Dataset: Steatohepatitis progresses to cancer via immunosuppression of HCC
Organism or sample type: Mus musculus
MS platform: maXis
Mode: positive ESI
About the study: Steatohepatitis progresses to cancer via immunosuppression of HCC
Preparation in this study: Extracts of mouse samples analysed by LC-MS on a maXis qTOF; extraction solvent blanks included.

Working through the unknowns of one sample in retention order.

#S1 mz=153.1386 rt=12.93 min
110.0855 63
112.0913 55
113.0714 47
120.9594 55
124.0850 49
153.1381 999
Tentative composition C9H17N2+.

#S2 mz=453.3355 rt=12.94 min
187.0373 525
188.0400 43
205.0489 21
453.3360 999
Tentative composition C30H45O3+. This scan alone may not settle the call.

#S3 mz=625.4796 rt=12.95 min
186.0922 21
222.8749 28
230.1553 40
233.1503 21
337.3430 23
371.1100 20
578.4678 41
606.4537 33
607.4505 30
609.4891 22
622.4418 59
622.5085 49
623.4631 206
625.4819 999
Tentative composition C38H66NaO5+. Another ion of the same compound would help confirm this.

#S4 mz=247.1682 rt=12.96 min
80.9453 51
124.0875 999 C6H10N3+
196.0827 82
206.1260 67
222.9890 39
230.1396 56 C12H16N5+
247.1671 236 C12H19N6+ precursor
Tentative composition C12H19N6+. Estimated probability 0.82.

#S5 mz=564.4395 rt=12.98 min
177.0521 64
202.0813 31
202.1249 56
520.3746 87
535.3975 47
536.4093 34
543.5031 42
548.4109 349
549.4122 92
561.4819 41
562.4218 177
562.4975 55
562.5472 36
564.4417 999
No confident match or formula.

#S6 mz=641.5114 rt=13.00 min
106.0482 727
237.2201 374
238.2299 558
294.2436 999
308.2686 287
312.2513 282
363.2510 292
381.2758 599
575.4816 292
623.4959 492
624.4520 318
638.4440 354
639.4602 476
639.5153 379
C36H69N2O7+; most likely C36H68N2O7 as [M+H]+. No structure assigned.

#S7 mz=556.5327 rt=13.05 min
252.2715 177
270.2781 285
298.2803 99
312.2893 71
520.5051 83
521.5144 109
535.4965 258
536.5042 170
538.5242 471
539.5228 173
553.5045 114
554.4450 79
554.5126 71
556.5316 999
The ion is C34H70NO4+.

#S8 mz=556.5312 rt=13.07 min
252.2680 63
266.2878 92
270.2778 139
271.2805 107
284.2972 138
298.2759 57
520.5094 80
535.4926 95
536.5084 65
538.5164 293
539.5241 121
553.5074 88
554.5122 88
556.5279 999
The ion is C34H70NO4+.
